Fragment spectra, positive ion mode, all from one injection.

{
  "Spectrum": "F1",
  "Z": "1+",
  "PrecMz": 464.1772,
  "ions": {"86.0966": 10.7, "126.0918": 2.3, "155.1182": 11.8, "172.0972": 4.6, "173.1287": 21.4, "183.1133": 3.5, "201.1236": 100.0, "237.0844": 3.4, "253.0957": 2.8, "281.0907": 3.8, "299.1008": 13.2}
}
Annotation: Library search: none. No confident formula. Small ions: 173.1287 C8H17N2O2+, 155.1182 C8H15N2O+, 86.0966 C5H12N+. Observed at 0.6 min.

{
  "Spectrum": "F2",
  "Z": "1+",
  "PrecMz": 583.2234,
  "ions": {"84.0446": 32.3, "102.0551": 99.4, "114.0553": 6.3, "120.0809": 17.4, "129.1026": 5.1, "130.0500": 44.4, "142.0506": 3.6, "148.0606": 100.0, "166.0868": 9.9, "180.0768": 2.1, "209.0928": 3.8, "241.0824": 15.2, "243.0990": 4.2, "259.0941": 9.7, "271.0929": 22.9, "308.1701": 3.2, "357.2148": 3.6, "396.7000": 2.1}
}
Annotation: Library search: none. No confident formula. Small ions: 130.0500 C5H8NO3+, 129.1026 C6H13N2O+, 120.0809 C8H10N+, 114.0553 C5H8NO2+, 102.0551 C4H8NO2+, 84.0446 C4H6NO+. Observed at 0.6 min.

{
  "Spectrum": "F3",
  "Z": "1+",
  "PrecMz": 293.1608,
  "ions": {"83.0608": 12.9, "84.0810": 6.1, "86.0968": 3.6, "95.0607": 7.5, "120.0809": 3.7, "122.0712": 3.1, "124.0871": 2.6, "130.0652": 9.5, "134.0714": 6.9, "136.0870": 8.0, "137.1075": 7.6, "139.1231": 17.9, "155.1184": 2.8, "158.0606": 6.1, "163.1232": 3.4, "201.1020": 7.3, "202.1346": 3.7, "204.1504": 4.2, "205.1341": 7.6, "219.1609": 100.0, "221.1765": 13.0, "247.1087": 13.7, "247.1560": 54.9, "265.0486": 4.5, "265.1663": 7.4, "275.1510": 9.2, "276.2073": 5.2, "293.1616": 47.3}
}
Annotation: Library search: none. Formula candidates: C14H21N4O3+ (94% of fragment height). If right, neutral C14H20N4O3, [M+H]+. Assuming C14H21N4O3+: peaks explained: 275.1510 C14H19N4O2+, 265.1663 C13H21N4O2+, 247.1560 C13H19N4O+, 247.1087 C13H15N2O3+, 221.1765 C12H21N4+, 219.1609 C12H19N4+, 205.1341 C12H17N2O+, 204.1504 C12H18N3+, 201.1020 C12H13N2O+, 158.0606 C10H8NO+, 139.1231 C8H15N2+, 137.1075 C8H13N2+, 136.0870 C7H10N3+, 134.0714 C7H8N3+, 130.0652 C9H8N+, 95.0607 C5H7N2+, 84.0810 C5H10N+, 83.0608 C4H7N2+. Precursor loses CH2O2 to 247.1560, C2H2O3 to 219.1609. Observed at 1.0 min.

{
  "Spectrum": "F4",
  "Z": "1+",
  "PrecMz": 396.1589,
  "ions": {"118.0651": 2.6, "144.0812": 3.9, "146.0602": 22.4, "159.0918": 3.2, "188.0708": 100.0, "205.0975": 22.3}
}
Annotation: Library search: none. Formula candidates: C18H26N3O5S+ (100% of fragment height). If right, neutral C18H25N3O5S, [M+H]+. Assuming C18H26N3O5S+: main product ions: 205.0975 C11H13N2O2+, 188.0708 C11H10NO2+, 146.0602 C9H8NO+. Observed at 1.0 min.

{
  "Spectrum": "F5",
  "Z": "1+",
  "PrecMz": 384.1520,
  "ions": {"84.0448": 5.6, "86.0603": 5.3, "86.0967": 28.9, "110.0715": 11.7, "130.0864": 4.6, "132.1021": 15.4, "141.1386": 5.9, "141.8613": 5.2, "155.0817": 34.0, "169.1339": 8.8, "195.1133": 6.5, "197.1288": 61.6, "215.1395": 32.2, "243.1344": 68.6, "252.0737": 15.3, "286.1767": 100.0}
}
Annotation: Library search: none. No confident formula. Small ions: 169.1339 C9H17N2O+, 155.0817 C7H11N2O2+, 141.1386 C8H17N2+, 132.1021 C6H14NO2+, 110.0715 C5H8N3+, 86.0967 C5H12N+, 86.0603 C4H8NO+, 84.0448 C4H6NO+. Observed at 1.1 min.

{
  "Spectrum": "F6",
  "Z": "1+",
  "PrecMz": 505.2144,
  "ions": {"84.0446": [90.5, "C4H6NO+"], "86.0966": [75.0, "C5H12N+"], "102.0551": [100.0, "C4H8NO2+"], "129.0658": [15.1, "C5H9N2O2+"], "130.0500": [38.7, "C5H8NO3+"], "132.1020": [31.9, "C6H14NO2+"], "139.0504": [14.1, "C6H7N2O2+"], "155.0815": [5.5, "C7H11N2O2+"], "181.0609": [53.7, "C8H9N2O3+"], "182.0447": [14.1, "C8H8NO4+"], "197.1285": [16.6, "C10H17N2O2+"], "199.0714": [29.0, "C8H11N2O4+"], "209.0558": [19.8, "C9H9N2O4+"], "217.0819": [15.9, "C8H13N2O5+"], "227.0664": [71.7, "C9H11N2O5+"], "228.0503": [9.0, "C9H10NO6+"], "243.1342": [21.7, "C11H19N2O4+"], "245.0768": [26.7, "C9H13N2O6+"], "264.1318": 39.0, "310.1034": [26.4, "C13H16N3O6+"], "328.1143": [48.5, "C13H18N3O7+"], "338.0988": [13.6, "C16H18O8+•"], "356.1092": [68.7, "C14H18N3O8+"], "374.1200": [17.9, "C14H20N3O9+"], "405.1756": 8.6, "423.1878": 22.5, "487.2070": 5.4, "505.2140": [12.3, "precursor"]}
}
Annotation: C20H33N4O11+; most likely C20H32N4O11 as [M+H]+. No structure assigned. This scan alone may not settle the call. Estimated probability 0.89. Observed at 1.3 min.

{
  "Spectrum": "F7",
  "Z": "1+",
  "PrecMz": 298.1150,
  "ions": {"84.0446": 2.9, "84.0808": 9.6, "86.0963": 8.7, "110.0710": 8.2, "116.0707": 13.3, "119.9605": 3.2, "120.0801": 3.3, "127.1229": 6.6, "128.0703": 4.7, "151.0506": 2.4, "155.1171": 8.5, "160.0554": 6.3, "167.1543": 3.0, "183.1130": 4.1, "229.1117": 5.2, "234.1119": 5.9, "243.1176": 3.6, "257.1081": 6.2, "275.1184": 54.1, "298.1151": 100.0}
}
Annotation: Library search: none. No confident formula. Small ions: 127.1229 C7H15N2+, 116.0707 C5H10NO2+, 110.0710 C5H8N3+, 86.0963 C5H12N+, 84.0808 C5H10N+, 84.0446 C4H6NO+. Observed at 1.4 min.

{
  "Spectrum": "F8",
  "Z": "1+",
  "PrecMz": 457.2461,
  "ions": {"107.0492": [6.4, "C7H7O+"], "136.0758": [21.2, "C8H10NO+"], "155.0815": [4.9, "C7H11N2O2+"], "197.1286": [34.5, "C10H17N2O2+"], "233.1289": [4.8, "C13H17N2O2+"], "261.1237": [100.0, "C14H17N2O3+"]}
}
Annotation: [M+H]+ of C24H32N4O5; a weak lead is Mabetailiamide, CC(C)C1NC(=O)C2CCCN2C(=O)C(Cc2ccc(O)cc2)NC(=O)C2CCCN2C1=O or something close to it. Likely class: Carboxylic acids and derivatives. Estimated probability 0.60. Observed at 1.5 min.
Candidates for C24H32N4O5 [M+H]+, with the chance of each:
- Mabetailiamide, CC(C)C1NC(=O)C2CCCN2C(=O)C(Cc2ccc(O)cc2)NC(=O)C2CCCN2C1=O (0.60)
- other (0.40)

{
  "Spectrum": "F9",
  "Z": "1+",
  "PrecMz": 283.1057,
  "ions": {"84.0810": [1.9, "C5H10N+"], "89.0599": 24.2, "110.0714": 2.1, "116.0705": [1.1, "C5H10NO2+"], "120.0812": [7.4, "C8H10N+"], "129.1026": [2.7, "C6H13N2O+"], "133.0860": 12.3, "148.1128": [1.0, "C10H14N+"], "177.1125": 2.5, "196.7670": 1.0, "219.1105": 1.2, "237.1234": 1.5, "244.7218": 1.1, "283.1055": [100.0, "precursor"]}
}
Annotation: C14H16N2NaO3+; most likely C14H16N2O3 as [M+Na]+. No structure assigned. Estimated probability 0.83. Observed at 1.5 min.
Candidates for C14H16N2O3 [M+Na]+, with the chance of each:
- cyclo(tyrosyl-prolyl), O=C1NC(Cc2ccc(O)cc2)C(=O)N2CCCC12 (0.30)
- cyclo(Phe-4-Hyp), O=C1C(Cc2ccccc2)N=C(O)C2CC(O)CN12 (0.09)
- other (0.61)

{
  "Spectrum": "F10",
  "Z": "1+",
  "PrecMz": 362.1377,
  "ions": {"86.0967": [4.6, "C5H12N+"], "104.0531": [4.8, "C4H10NS+"], "116.0707": [100.0, "C5H10NO2+"], "132.1020": 2.3, "153.0659": [5.7, "C7H9N2O2+"], "154.0504": 2.9, "159.0589": 3.0, "171.0765": [45.6, "C7H11N2O3+"], "213.0693": 2.0, "219.0801": [30.4, "C8H15N2O3S+"], "247.0752": [4.7, "C9H15N2O4S+"], "334.0568": 5.4, "339.1138": 8.8}
}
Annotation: [M+H]+ of C14H23N3O6S; a weak lead is Asp-Met-Pro, CSCCC(NC(=O)C(N)CC(=O)O)C(=O)N1CCCC1C(=O)O or something close to it. Estimated probability 0.53. Observed at 1.5 min.
Candidates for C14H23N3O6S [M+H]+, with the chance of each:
- Asp-Met-Pro, CSCCC(NC(=O)C(N)CC(=O)O)C(=O)N1CCCC1C(=O)O (0.41)
- Met-Asp-Pro, CSCCC(N)C(=O)NC(CC(=O)O)C(=O)N1CCCC1C(=O)O (0.04)
- other (0.55)

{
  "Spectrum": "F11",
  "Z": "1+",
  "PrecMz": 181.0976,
  "ions": {"82.0654": [1.6, "C5H8N+"], "84.0447": [2.7, "C4H6NO+"], "95.0492": [2.0, "C6H7O+"], "105.0335": [2.2, "C7H5O+"], "106.0369": 5.0, "111.0556": 1.4, "111.9685": 8.2, "121.0648": [7.5, "C8H9O+"], "122.0682": 18.5, "123.0421": 2.0, "123.0801": 1.2, "125.0241": 1.4, "125.0710": [36.6, "C6H9N2O+"], "125.1073": [2.3, "C7H13N2+"], "129.9540": 1.0, "129.9790": 3.5, "137.1067": 1.2, "139.0391": 3.7, "139.0499": [2.1, "C6H7N2O2+"], "139.0950": 2.2, "139.9635": 1.7, "139.9819": 1.5, "140.0684": 3.1, "153.0656": [3.2, "C7H9N2O2+"], "153.1022": [26.5, "C8H13N2O+"], "154.0485": 1.4, "157.9743": 2.2, "181.0974": [100.0, "precursor"]}
}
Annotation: Ion formula probably C9H13N2O2+. May be an in-source fragment. Estimated probability 0.76. Observed at 1.6 min.

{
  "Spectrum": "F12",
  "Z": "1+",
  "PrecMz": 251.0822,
  "ions": {"84.0811": [8.8, "C5H10N+"], "86.0967": [11.4, "C5H12N+"], "110.0714": 8.4, "118.0535": [4.3, "C7H6N2+•"], "129.1023": [4.7, "C6H13N2O+"], "201.7706": 4.8, "239.7375": 4.7, "251.0833": [100.0, "precursor"]}
}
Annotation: C10H16N2NaO2S+; most likely C10H16N2O2S as [M+Na]+. No structure assigned. This ion alone may not settle the call. Estimated probability 0.89. Observed at 1.6 min.

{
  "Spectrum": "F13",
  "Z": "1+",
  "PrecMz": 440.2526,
  "ions": {"84.0809": 3.5, "86.0967": [17.8, "C5H12N+"], "87.0554": [18.0, "C3H7N2O+"], "98.0600": [5.1, "C5H8NO+"], "110.0715": [7.2, "C5H8N3+"], "115.0870": 3.5, "116.0709": [14.0, "C5H10NO2+"], "125.0708": [4.1, "C6H9N2O+"], "147.0765": 3.5, "167.0818": [18.8, "C8H11N2O2+"], "171.0764": [8.8, "C7H11N2O3+"], "183.1493": [14.1, "C10H19N2O+"], "184.1082": [14.8, "C8H14N3O2+"], "195.0766": [16.7, "C9H11N2O3+"], "196.0607": [18.1, "C9H10NO4+"], "211.1443": [22.8, "C11H19N2O2+"], "212.1033": [100.0, "C9H14N3O3+"], "213.0875": [24.5, "C9H13N2O4+"], "213.1231": [19.8, "C10H17N2O3+"], "230.1134": [18.9, "C9H16N3O4+"], "244.1295": [11.9, "C10H18N3O4+"], "244.1653": 3.5, "264.1351": 3.9, "308.1603": [5.6, "C15H22N3O4+"], "310.1403": [10.9, "C14H20N3O5+"], "325.1887": 16.0, "327.1672": [47.0, "C14H23N4O5+"], "440.2517": [70.1, "precursor"]}
}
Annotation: Ion formula probably C20H34N5O6+. This scan alone may not settle the call. Estimated probability 0.53. Observed at 1.7 min.

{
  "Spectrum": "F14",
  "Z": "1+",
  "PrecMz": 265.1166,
  "ions": {"78.0812": 1.9, "83.0603": [3.6, "C4H7N2+"], "84.0447": [5.8, "C4H6NO+"], "84.0809": [9.1, "C5H10N+"], "86.0966": [14.1, "C5H12N+"], "91.0544": [2.5, "C7H7+"], "110.0712": 5.1, "116.0709": [2.9, "C5H10NO2+"], "120.0810": [8.2, "C8H10N+"], "127.8417": 2.1, "130.0497": [5.1, "C5H8NO3+"], "140.9006": 2.2, "152.8824": 2.1, "154.0870": [2.1, "C8H12NO2+"], "164.8830": 2.0, "166.0478": [2.1, "C6H9NNaO3+"], "175.1192": 10.1, "176.0685": [9.2, "C8H11NNaO2+"], "196.1444": 4.2, "197.1284": [4.3, "C10H17N2O2+"], "204.0780": 1.8, "265.1163": [100.0, "precursor"]}
}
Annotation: C11H18N2NaO4+; most likely C11H18N2O4 as [M+Na]+. No structure assigned. This ion alone may not settle the call. Estimated probability 0.76. Observed at 1.7 min.

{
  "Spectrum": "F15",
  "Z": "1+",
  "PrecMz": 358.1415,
  "ions": {"84.0446": [23.7, "C4H6NO+"], "84.0810": 3.5, "86.0966": [55.5, "C5H12N+"], "102.0553": [5.2, "C4H8NO2+"], "104.0530": [43.1, "C4H10NS+"], "116.0708": [16.2, "C5H10NO2+"], "132.1020": [14.6, "C6H14NO2+"], "133.0319": [39.5, "C5H9O2S+"], "139.0504": [9.1, "C6H7N2O2+"], "150.0586": [91.2, "C5H12NO2S+"], "167.0454": [8.9, "C7H7N2O3+"], "167.0817": [4.5, "C8H11N2O2+"], "181.0626": 7.4, "181.0973": [100.0, "C9H13N2O2+"], "199.1076": [10.0, "C9H15N2O3+"], "207.1009": 2.7, "209.0565": [25.2, "C9H9N2O4+"], "209.0922": [65.9, "C10H13N2O3+"], "211.1066": 4.1, "227.0666": [32.3, "C9H11N2O5+"], "227.1015": 9.0, "243.1343": [4.8, "C11H19N2O4+"], "247.1110": [6.4, "C10H19N2O3S+"], "294.1445": 3.2, "295.1288": 2.0, "312.1554": 3.3, "340.1328": [4.4, "C15H22N3O4S+"]}
}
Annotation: Ion formula probably C15H24N3O5S+. This scan alone may not settle the call. Estimated probability 0.62. Observed at 1.7 min.
Candidates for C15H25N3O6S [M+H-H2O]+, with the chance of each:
- Glu-Pro-Met, CSCCC(NC(=O)C1CCCN1C(=O)C(N)CCC(=O)O)C(=O)O (0.13)
- other (0.87)

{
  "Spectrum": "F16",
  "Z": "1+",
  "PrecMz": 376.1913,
  "ions": {"84.0446": 3.8, "84.0810": [4.9, "C5H10N+"], "86.0966": [15.3, "C5H12N+"], "88.0395": [9.5, "C3H6NO2+"], "102.0552": [4.6, "C4H8NO2+"], "104.0528": 3.2, "116.0707": [46.7, "C5H10NO2+"], "129.1022": [5.5, "C6H13N2O+"], "130.0499": 3.3, "132.1019": [7.5, "C6H14NO2+"], "136.0758": [31.1, "C8H10NO+"], "138.0523": 4.2, "167.0820": [12.4, "C8H11N2O2+"], "170.0602": 7.4, "182.0797": 4.6, "184.0760": 4.9, "185.0925": [4.8, "C8H13N2O3+"], "195.0767": 2.9, "201.1235": [6.2, "C9H17N2O3+"], "217.0823": [6.1, "C8H13N2O5+"], "227.0677": 3.0, "229.0984": [4.1, "C13H13N2O2+"], "233.0947": [4.5, "C9H17N2O3S+"], "233.1285": [100.0, "C13H17N2O2+"], "245.0766": 3.8, "261.1236": [51.1, "C14H17N2O3+"], "279.1325": 33.5, "376.1859": 46.4}
}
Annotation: Ion formula probably C16H30N3O5S+. Estimated probability 0.65. Observed at 1.8 min.

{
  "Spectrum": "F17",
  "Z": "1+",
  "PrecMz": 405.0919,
  "ions": {"84.0810": [4.0, "C5H10N+"], "86.0966": [4.1, "C5H12N+"], "106.9984": 4.8, "124.0763": 2.8, "142.0866": [7.6, "C7H12NO2+"], "145.0433": [13.1, "C5H9N2OS+"], "157.0431": [20.5, "C6H9N2OS+"], "173.0380": [8.8, "C6H9N2O2S+"], "178.0358": 3.4, "183.0423": 3.8, "184.0963": [8.5, "C9H14NO3+"], "205.0460": 3.8, "289.1027": 2.2, "307.1148": [100.0, "C12H23N2O3S2+ from *CC(C)(C)C(O)C(=O)NCCC(=O)NCCSSC"], "405.0875": [2.6, "precursor"]}
}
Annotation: Likely CSSCCNC(=O)CCNC(=O)C(O)C(C)(C)COP(=O)(O)O (C12H25N2O7PS2, [M+H]+). Estimated probability 0.74. Observed at 1.9 min.
Candidates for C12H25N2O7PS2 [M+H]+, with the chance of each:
- CSSCCNC(=O)CCNC(=O)C(O)C(C)(C)COP(=O)(O)O (0.74)
- other (0.26)

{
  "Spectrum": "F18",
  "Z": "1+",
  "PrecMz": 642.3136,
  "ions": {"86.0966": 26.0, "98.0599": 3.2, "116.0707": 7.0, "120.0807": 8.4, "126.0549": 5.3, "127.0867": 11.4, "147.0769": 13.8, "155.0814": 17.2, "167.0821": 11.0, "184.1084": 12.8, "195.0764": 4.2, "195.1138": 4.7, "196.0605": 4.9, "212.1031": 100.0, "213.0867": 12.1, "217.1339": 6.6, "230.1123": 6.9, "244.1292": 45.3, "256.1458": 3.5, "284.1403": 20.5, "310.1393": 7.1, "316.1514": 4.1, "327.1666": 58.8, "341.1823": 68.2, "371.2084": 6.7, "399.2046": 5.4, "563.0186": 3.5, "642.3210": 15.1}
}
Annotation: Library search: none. No confident formula. Small ions: 167.0821 C8H11N2O2+, 147.0769 C5H11N2O3+, 127.0867 C6H11N2O+, 120.0807 C8H10N+, 116.0707 C5H10NO2+, 86.0966 C5H12N+. Observed at 2.0 min.

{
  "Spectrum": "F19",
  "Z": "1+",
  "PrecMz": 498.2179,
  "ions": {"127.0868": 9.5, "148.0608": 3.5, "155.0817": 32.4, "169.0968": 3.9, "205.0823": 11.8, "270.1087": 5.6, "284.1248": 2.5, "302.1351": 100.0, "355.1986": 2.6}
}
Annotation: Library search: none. No confident formula. Small ions: 155.0817 C7H11N2O2+, 127.0868 C6H11N2O+. Observed at 2.0 min.

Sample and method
Source: Bacillus subtilis
Acquired on: Q Exactive
Preparation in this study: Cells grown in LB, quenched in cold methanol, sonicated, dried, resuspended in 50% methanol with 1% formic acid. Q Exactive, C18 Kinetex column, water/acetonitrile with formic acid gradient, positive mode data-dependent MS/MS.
Data set: Bacillus-Fungus interaction IV
Accession: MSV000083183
